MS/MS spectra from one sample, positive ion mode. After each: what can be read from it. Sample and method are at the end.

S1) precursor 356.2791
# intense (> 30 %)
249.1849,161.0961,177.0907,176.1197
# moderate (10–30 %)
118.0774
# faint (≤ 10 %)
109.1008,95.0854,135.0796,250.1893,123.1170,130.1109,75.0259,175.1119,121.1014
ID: Ion formula probably C20H38NO4+. (p = 0.78). Observed at 689 s.
Peak formulas, by exact mass: m/z 177.0907 C11H13O2+; m/z 176.1197 C12H16O+•; m/z 175.1119 C12H15O+; m/z 161.0961 C11H13O+; m/z 135.0796 C9H11O+; m/z 123.1170 C9H15+; m/z 121.1014 C9H13+; m/z 118.0774 C9H10+•; m/z 109.1008 C8H13+; m/z 95.0854 C7H11+

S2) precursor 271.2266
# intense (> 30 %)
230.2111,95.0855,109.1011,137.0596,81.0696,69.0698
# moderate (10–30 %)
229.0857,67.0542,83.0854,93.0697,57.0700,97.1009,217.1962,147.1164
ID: Composition C16H31O3+; not identified further. (p = 0.95). Observed at 667 s.
Peak formulas, by exact mass: m/z 147.1164 C11H15+; m/z 109.1011 C8H13+; m/z 97.1009 C7H13+; m/z 95.0855 C7H11+; m/z 93.0697 C7H9+; m/z 83.0854 C6H11+; m/z 81.0696 C6H9+; m/z 69.0698 C5H9+; m/z 67.0542 C5H7+; m/z 57.0700 C4H9+

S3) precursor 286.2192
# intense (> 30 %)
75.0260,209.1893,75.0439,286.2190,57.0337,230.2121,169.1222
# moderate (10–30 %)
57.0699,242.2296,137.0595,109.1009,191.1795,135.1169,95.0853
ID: Mass differences fit CO2 to 242.2296. Small ions: 109.1009 C8H13+, 95.0853 C7H11+, 75.0439 C3H7O2+, 57.0699 C4H9+, 57.0337 C3H5O+. Observed at 670 s.

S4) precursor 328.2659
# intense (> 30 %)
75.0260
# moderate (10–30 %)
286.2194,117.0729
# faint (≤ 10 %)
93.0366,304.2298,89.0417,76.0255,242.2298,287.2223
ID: Candidate ion formulas, none certain: C19H38NOS+ (74% of fragment height). Mass differences fit C3H6 to 286.2194. Observed at 691 s.

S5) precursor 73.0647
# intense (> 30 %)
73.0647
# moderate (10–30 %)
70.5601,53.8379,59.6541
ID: Ion formula probably C4H9O+. May be an in-source fragment. Observed at 673 s.

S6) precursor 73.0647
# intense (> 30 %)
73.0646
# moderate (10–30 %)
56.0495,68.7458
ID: Ion formula probably C4H9O+. May be an in-source fragment. Observed at 684 s.

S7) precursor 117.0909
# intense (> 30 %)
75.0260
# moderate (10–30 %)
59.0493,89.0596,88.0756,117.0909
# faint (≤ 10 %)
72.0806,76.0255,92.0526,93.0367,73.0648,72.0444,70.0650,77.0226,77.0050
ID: Ion formula probably C6H13O2+. May be an in-source fragment. Some main peaks are unassigned, so the spectrum may be mixed. Observed at 666 s.

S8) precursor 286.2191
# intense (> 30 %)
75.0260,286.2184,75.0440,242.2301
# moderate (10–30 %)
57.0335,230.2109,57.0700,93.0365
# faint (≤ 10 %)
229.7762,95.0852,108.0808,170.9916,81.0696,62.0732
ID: Mass differences fit CO2 to 242.2301. Small ions: 95.0852 C7H11+, 81.0696 C6H9+, 75.0440 C3H7O2+, 57.0700 C4H9+, 57.0335 C3H5O+. Observed at 692 s.

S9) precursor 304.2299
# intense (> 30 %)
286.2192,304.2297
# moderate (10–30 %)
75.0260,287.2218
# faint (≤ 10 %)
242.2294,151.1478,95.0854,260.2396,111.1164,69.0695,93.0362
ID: Candidate ion formulas, none certain: C16H34NO2S+ (82% of fragment height). If right, neutral C16H33NO2S, [M+H]+. Assuming C16H34NO2S+: fragment formulas: 286.2192 C16H32NOS+, 151.1478 C11H19+, 95.0854 C7H11+, 75.0260 C3H7S+. Mass differences fit H2O to 286.2192. Observed at 669 s.

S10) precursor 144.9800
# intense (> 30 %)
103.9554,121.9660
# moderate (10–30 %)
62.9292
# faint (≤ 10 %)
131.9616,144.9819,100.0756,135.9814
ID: Likely inorganic or metal-containing ion. (p = 0.80). Observed at 694 s.

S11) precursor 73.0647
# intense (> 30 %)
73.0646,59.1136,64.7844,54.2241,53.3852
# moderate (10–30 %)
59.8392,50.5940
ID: Ion formula probably C4H9O+. May be an in-source fragment. Some main peaks are unassigned, so the spectrum may be mixed. Observed at 695 s.

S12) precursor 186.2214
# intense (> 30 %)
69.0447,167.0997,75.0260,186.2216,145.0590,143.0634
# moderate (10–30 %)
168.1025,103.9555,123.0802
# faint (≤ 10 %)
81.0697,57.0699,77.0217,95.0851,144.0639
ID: Ion formula probably C12H28N+. The call may need more than this one scan. Some main peaks are unassigned, so the spectrum may be mixed. Observed at 682 s.

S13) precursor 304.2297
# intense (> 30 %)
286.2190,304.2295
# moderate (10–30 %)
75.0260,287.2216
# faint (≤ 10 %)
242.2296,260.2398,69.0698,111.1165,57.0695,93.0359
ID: Candidate ion formulas, none certain: C16H34NO2S+ (75% of fragment height). If right, neutral C16H33NO2S, [M+H]+. Assuming C16H34NO2S+: fragment formulas: 286.2190 C16H32NOS+, 260.2398 C15H34NS+, 75.0260 C3H7S+. Mass differences fit H2O to 286.2190. Observed at 690 s.

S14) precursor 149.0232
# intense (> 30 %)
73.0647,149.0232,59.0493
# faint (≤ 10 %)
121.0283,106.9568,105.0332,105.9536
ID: Composition C8H5O3+; not identified further. May be an in-source fragment. Some main peaks are unassigned, so the spectrum may be mixed. Observed at 688 s.

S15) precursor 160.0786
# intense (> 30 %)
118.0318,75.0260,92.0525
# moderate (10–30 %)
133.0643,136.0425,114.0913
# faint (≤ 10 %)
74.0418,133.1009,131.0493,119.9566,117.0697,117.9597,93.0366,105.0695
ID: Ion formula probably C7H14NOS+. (p = 0.57). Observed at 670 s.
Peak formulas, by exact mass: m/z 118.0318 C4H8NOS+ loss of C3H6; m/z 114.0913 C6H12NO+ loss of CH2S; m/z 93.0366 C3H9OS+ loss of C4H5N; m/z 92.0525 C3H10NS+ loss of C4H4O; m/z 75.0260 C3H7S+ loss of C4H7NO

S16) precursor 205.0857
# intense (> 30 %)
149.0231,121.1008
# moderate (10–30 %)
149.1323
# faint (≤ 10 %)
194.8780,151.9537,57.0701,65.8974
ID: [M+H-H2O]+ of C12H14O4; best candidate, uncertain: Monobutyl phthalate, CCCCOC(=O)c1ccccc1C(=O)O. (p = 0.54). Observed at 691 s.
Peak formulas, by exact mass: m/z 149.0231 C8H5O3+ loss of C4H8; m/z 121.1008 C9H13+ loss of C3O3; m/z 57.0701 C4H9+
Ranked candidates for C12H14O4 [M+H-H2O]+: 0.54 Monobutyl phthalate, CCCCOC(=O)c1ccccc1C(=O)O; 0.46 not listed

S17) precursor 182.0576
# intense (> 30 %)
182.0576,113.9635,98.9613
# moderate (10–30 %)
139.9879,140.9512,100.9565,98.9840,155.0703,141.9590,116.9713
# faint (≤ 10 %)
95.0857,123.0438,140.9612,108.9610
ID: Likely inorganic or metal-containing ion. (p = 0.80). Observed at 681 s.

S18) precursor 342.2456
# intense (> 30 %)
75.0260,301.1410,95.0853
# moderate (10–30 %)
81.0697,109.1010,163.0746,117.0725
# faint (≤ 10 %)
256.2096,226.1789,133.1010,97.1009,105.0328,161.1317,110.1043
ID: Small ions: 133.1010 C10H13+, 109.1010 C8H13+, 97.1009 C7H13+, 95.0853 C7H11+, 81.0697 C6H9+. Observed at 685 s.

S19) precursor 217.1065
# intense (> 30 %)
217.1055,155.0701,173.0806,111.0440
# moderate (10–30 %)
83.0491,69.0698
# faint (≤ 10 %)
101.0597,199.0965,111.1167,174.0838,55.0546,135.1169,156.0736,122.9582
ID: Tentatively Lactone G (AA-DEG), O=C1CCCCC(=O)OCCOCCO1 or a related isomer (C10H16O5, [M+H]+). (p = 0.67). Observed at 675 s.
Peak formulas, by exact mass: m/z 217.1055 C10H17O5+ (precursor); m/z 199.0965 C10H15O4+ loss of H2O; m/z 173.0806 C8H13O4+ loss of C2H4O; m/z 155.0701 C8H11O3+ loss of C2H6O2; m/z 111.1167 C8H15+; m/z 111.0440 C6H7O2+; m/z 101.0597 C5H9O2+; m/z 83.0491 C5H7O+; m/z 69.0698 C5H9+
Ranked candidates: 0.33 Lactone G (AA-DEG), O=C1CCCCC(=O)OCCOCCO1 as [M+H]+; 0.07 bis(2-hydroxyethyl) hexanedioate, O=C(CCCCC(=O)OCCO)OCCO as [M+H-H2O]+; 0.06 6-[2-(2-hydroxyethoxy)ethoxy]-6-oxohexanoic acid, O=C(O)CCCCC(=O)OCCOCCO as [M+H-H2O]+; 0.54 not listed

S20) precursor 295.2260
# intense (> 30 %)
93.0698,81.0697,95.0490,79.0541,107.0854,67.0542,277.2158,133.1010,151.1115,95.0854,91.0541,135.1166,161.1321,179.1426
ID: C18H31O3+; most likely C18H30O3 as [M+H]+. No structure assigned. (p = 0.98). Observed at 677 s.
Peak formulas, by exact mass: m/z 277.2158 C18H29O2+ loss of H2O; m/z 179.1426 C12H19O+; m/z 161.1321 C12H17+; m/z 151.1115 C10H15O+; m/z 135.1166 C10H15+; m/z 133.1010 C10H13+; m/z 107.0854 C8H11+; m/z 95.0854 C7H11+; m/z 95.0490 C6H7O+; m/z 93.0698 C7H9+; m/z 91.0541 C7H7+; m/z 81.0697 C6H9+; m/z 79.0541 C6H7+; m/z 67.0542 C5H7+

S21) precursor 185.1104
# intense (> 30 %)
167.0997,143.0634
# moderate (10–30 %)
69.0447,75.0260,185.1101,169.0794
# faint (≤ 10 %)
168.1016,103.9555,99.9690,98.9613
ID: Mass differences fit H2O to 167.0997, C3H6 to 143.0634. Small ions: 69.0447 C3H5N2+. Observed at 678 s.

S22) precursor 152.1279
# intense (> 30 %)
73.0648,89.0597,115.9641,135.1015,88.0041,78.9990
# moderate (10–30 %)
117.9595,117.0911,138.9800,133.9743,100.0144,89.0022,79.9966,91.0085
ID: [M+NH4]+ of C6H14O3; best candidate, uncertain: 2-(2-Ethoxyethoxy)ethanol, CCOCCOCCO. Some main peaks are unassigned, so the spectrum may be mixed. Observed at 695 s.

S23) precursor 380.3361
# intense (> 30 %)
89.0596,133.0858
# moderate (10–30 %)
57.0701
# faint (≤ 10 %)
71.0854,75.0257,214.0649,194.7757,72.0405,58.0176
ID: Likely 3,6,9,12-Tetraoxatetracosan-1-ol, CCCCCCCCCCCCOCCOCCOCCOCCO or a close isomer (C20H42O5, [M+NH4]+). (p = 0.77). Observed at 688 s.
Peak formulas, by exact mass: m/z 71.0854 C5H11+; m/z 57.0701 C4H9+
Ranked candidates for C20H42O5 [M+NH4]+: 0.77 3,6,9,12-Tetraoxatetracosan-1-ol, CCCCCCCCCCCCOCCOCCOCCOCCO; 0.05 2-[2-[2-[2-(5-methylundecoxy)ethoxy]ethoxy]ethoxy]ethanol, CCCCCCC(C)CCCCOCCOCCOCCOCCO; 0.18 not listed

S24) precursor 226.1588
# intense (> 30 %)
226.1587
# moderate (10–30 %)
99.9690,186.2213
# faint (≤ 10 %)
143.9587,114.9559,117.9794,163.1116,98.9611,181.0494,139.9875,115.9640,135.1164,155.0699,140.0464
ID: Unknown. Observed at 690 s.

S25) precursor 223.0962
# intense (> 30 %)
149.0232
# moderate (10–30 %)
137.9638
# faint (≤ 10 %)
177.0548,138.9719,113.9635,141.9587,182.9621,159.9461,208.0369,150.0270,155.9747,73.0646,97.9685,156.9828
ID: Likely Diethyl phthalate, CCOC(=O)c1ccccc1C(=O)OCC or a close isomer (C12H14O4, [M+H]+). (p = 0.80). Observed at 685 s.
Peak formulas, by exact mass: m/z 177.0548 C10H9O3+ loss of C2H6O; m/z 149.0232 C8H5O3+ loss of C4H10O
Ranked candidates for C12H14O4 [M+H]+: 0.47 Diethyl phthalate, CCOC(=O)c1ccccc1C(=O)OCC; 0.53 not listed

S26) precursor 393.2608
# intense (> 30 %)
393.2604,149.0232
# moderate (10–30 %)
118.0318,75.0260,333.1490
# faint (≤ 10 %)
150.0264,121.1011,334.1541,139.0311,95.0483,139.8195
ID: Composition C21H38NaO5+; not identified further. This ion alone may not settle the call. Observed at 667 s.

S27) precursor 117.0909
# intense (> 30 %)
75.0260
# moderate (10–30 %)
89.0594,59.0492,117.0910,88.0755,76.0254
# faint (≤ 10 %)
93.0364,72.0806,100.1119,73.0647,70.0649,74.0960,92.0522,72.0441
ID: Composition C6H13O2+; not identified further. May be an in-source fragment. Some main peaks are unassigned, so the spectrum may be mixed. Observed at 686 s.

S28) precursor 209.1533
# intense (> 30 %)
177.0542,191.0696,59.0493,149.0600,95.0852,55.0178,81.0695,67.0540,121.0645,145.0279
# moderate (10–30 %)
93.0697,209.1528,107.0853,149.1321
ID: Composition C13H21O2+; not identified further. (p = 0.94). Observed at 666 s.
Peak formulas, by exact mass: m/z 209.1528 C13H21O2+ (precursor); m/z 149.1321 C11H17+ loss of C2H4O2; m/z 121.0645 C8H9O+ loss of C5H12O; m/z 107.0853 C8H11+; m/z 95.0852 C7H11+; m/z 93.0697 C7H9+; m/z 81.0695 C6H9+; m/z 67.0540 C5H7+; m/z 59.0493 C3H7O+; m/z 55.0178 C3H3O+

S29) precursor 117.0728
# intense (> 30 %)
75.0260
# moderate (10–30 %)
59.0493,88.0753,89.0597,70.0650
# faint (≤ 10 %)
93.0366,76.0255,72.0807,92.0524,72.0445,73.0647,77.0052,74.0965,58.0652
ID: Mass differences fit C3H6 to 75.0260. Observed at 665 s.

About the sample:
Organisms in the study include: Bacteria, Fungi
Mass spectrometer: Q Exactive Plus
Sample metadata: material: wood shavings extract; method: reverse phase LC-MS/MS, Q Exactive Plus; extract: 50% methanol soak
Study: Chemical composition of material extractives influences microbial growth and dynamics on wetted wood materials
Keywords: metabolomics, built environment, wood
